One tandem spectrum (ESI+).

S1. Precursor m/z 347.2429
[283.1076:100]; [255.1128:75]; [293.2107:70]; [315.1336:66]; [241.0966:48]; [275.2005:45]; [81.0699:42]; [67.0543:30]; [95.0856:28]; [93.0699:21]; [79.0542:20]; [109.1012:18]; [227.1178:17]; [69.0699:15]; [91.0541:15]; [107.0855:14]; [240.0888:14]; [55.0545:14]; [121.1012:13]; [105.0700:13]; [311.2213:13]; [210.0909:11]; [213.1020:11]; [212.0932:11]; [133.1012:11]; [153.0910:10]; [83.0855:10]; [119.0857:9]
Ion C18H35O6+, likely [M+H]+ of C18H34O6; structure open. Elutes at 5.4 min.
Peak formulas, by exact mass: 55.0545: C4H7+; 67.0543: C5H7+; 69.0699: C5H9+; 79.0542: C6H7+; 81.0699: C6H9+; 83.0855: C6H11+; 91.0541: C7H7+; 93.0699: C7H9+; 95.0856: C7H11+; 105.0700: C8H9+; 107.0855: C8H11+; 109.1012: C8H13+; 119.0857: C9H11+; 121.1012: C9H13+; 133.1012: C10H13+; 153.0910: C9H13O2+ loss of C9H22O4; 275.2005: C18H27O2+ loss of H8O4; 293.2107: C18H29O3+ loss of 3 H2O; 311.2213: C18H31O4+ loss of 2 H2O

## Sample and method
Sample origin: Mus musculus
Mass spectrometer: Q Exactive
Method: Q Exactive
Strain: C57BL/6J
Material: feces
Title: Hyperglycemic Gut Antibiotic Resilience
Accession: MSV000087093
